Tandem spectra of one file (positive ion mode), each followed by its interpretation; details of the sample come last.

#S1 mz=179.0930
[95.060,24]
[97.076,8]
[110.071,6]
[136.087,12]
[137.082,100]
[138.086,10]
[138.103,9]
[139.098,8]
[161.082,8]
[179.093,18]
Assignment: Ion C8H11N4O+, likely [M+H]+ of C8H10N4O; structure open. It comes off at 436 s.
Peak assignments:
179.093 = C8H11N4O+ precursor
161.082 = C8H9N4+ (H2O lost)
137.082 = C6H9N4+ (C2H2O lost)
136.087 = C7H10N3+ (HNCO lost)
110.071 = C5H8N3+ (C3H3NO lost)
97.076 = C5H9N2+ (C3H2N2O lost)
95.060 = C5H7N2+ (C3H4N2O lost)

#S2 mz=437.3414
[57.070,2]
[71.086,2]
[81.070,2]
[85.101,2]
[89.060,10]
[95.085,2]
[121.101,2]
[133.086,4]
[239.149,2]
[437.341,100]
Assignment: Tentatively 2-phytyl-1,4-naphthoquinone, CC(=CCC1=CC(=O)c2ccccc2C1=O)CCCC(C)CCCC(C)CCCC(C)C or a related isomer (C30H44O2, [M+H]+). This scan alone may not settle the call. It comes off at 438 s.
Candidates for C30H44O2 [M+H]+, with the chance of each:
0.54 2-phytyl-1,4-naphthoquinone, CC(=CCC1=CC(=O)c2ccccc2C1=O)CCCC(C)CCCC(C)CCCC(C)C
0.05 CCCCCC(C)CCCC(C)CCCC(C)=CCC1=C(C)C(=O)c2ccccc2C1=O
0.41 none of these
Peak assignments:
437.341 = C30H45O2+ precursor
121.101 = C9H13+
95.085 = C7H11+
85.101 = C6H13+
81.070 = C6H9+
71.086 = C5H11+
57.070 = C4H9+

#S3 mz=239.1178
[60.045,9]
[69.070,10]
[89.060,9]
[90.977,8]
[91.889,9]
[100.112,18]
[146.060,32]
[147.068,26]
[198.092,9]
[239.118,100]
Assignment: Ion formula probably C15H15N2O+. This spectrum alone may not be enough to confirm it. It comes off at 438 s.
Peak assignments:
239.118 = C15H15N2O+ precursor
198.092 = C13H12NO+ (C2H3N lost)
147.068 = C9H9NO+•
146.060 = C9H8NO+ (C6H7N lost)
69.070 = C5H9+ (C10H6N2O lost)
60.045 = C2H6NO+ (C13H9N lost)

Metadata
Species: Homo sapiens
Instrument: Q Exactive
Preparation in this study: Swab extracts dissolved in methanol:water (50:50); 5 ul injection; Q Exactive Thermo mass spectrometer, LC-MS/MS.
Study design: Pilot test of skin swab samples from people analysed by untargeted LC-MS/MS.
Sample: method: Q Exactive, LC-MS/MS; extract: methanol:water (50:50); material: skin swab
Project: CMI Loreal pilot swab samples test
Repository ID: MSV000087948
